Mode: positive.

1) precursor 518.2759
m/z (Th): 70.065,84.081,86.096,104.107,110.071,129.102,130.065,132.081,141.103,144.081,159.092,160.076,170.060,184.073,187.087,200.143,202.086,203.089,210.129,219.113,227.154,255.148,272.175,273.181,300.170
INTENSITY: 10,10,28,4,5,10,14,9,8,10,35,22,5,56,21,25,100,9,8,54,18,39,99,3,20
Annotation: Fragments with one fitting formula: 159.092 C10H11N2+, 144.081 C10H10N+, 141.103 C7H13N2O+, 132.081 C9H10N+, 130.065 C9H8N+, 129.102 C6H13N2O+, 110.071 C5H8N3+, 86.096 C5H12N+, 84.081 C5H10N+, 70.065 C4H8N+. Possible markers: 159.092 (tryptophan immonium). RT = 3.0 min

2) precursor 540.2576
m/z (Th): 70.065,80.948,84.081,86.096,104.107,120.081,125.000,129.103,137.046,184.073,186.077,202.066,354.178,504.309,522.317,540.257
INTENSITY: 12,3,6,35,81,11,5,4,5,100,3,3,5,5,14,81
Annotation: Fragments with one fitting formula: 120.081 C8H10N+, 104.107 C5H14NO+, 86.096 C5H12N+, 84.081 C5H10N+, 70.065 C4H8N+. Possible markers: 104.107 (choline). RT = 3.0 min

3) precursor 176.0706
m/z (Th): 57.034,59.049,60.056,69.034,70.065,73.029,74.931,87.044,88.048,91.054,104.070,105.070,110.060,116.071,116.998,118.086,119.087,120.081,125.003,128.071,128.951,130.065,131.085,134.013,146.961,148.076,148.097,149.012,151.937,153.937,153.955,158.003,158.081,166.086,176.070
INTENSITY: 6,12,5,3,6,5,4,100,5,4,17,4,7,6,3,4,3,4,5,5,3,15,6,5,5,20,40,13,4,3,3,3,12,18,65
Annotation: Ion C10H10NO2+, likely [M+H]+ of C10H9NO2; structure open. RT = 3.0 min.
Fragment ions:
- 176.070: precursor
- 148.076: C9H10NO+
- 130.065: C9H8N+
- 110.060: C6H8NO+
- 87.044: C4H7O2+
- 73.029: C3H5O2+
- 57.034: C3H5O+
Possible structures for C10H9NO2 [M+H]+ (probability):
- 1-phenylpyrrolidine-2,5-dione, O=C1CCC(=O)N1c1ccccc1 10%
- none of these 90%

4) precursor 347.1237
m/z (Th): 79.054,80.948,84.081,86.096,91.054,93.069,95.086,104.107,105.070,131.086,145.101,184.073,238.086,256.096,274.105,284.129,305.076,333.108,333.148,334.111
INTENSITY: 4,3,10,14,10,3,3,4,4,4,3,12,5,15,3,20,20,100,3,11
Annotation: Precursor loses C3H6 to 305.076. Candidate ion formulas, none certain: C17H19N2O6+, score 0.58. If right, neutral C17H18N2O6, [M+H]+. Under C17H19N2O6+: main product ions: 333.108 C16H17N2O6+, 305.076 C14H13N2O6+, 256.096 C15H14NO3+, 238.086 C15H12NO2+, 131.086 C10H11+, 105.070 C8H9+, 91.054 C7H7+, 86.096 C5H12N+, 84.081 C5H10N+. RT = 3.0 min

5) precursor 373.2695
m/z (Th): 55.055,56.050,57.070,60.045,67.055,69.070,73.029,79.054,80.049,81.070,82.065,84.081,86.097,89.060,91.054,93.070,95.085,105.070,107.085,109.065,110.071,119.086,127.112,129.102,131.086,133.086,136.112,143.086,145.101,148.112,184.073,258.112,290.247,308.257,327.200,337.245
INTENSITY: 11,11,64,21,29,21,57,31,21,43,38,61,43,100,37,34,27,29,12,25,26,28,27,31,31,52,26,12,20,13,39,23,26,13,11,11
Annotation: Candidate ion formulas, none certain: C19H37N2O5+, score 0.73. If right, neutral C19H36N2O5, [M+H]+. Under C19H37N2O5+: fragment formulas: 148.112 C10H14N+, 145.101 C11H13+, 143.086 C11H11+, 136.112 C9H14N+, 131.086 C10H11+, 129.102 C6H13N2O+, 127.112 C8H15O+, 119.086 C9H11+, 109.065 C7H9O+, 107.085 C8H11+, 105.070 C8H9+, 95.085 C7H11+, 93.070 C7H9+, 91.054 C7H7+, 86.097 C5H12N+, 84.081 C5H10N+, 82.065 C5H8N+, 81.070 C6H9+, 80.049 C5H6N+, 79.054 C6H7+, 73.029 C3H5O2+, 69.070 C5H9+, 67.055 C5H7+, 60.045 C2H6NO+, 57.070 C4H9+, 56.050 C3H6N+, 55.055 C4H7+. RT = 3.1 min

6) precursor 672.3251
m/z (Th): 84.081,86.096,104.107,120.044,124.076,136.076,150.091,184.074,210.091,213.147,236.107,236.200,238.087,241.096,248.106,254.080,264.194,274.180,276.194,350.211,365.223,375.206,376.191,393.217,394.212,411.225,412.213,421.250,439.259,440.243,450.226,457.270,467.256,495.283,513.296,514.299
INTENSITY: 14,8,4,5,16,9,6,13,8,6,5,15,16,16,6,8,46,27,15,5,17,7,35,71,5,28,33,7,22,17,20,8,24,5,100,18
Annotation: Fragments with one fitting formula: 150.091 C9H12NO+, 136.076 C8H10NO+, 124.076 C7H10NO+, 86.096 C5H12N+, 84.081 C5H10N+. RT = 3.1 min

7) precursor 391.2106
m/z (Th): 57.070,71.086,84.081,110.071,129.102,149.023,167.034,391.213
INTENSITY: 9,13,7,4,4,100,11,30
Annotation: Tentative composition C22H31O6+. RT = 3.1 min.
Fragment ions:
- 391.213: precursor
- 167.034: C8H7O4+
- 149.023: C8H5O3+
- 71.086: C5H11+
- 57.070: C4H9+

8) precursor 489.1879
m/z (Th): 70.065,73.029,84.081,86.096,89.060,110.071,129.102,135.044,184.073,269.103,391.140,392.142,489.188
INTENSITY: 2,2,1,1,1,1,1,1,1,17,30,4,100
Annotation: Fragments with one fitting formula: 73.029 C3H5O2+, 70.065 C4H8N+. RT = 3.1 min

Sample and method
Source given for the study: environmental samples
Instrument: Q Exactive
Preparation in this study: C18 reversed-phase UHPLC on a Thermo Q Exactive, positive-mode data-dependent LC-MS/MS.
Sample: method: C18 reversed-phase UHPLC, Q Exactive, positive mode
Dataset: EMP 500 Metabolomics
Accession: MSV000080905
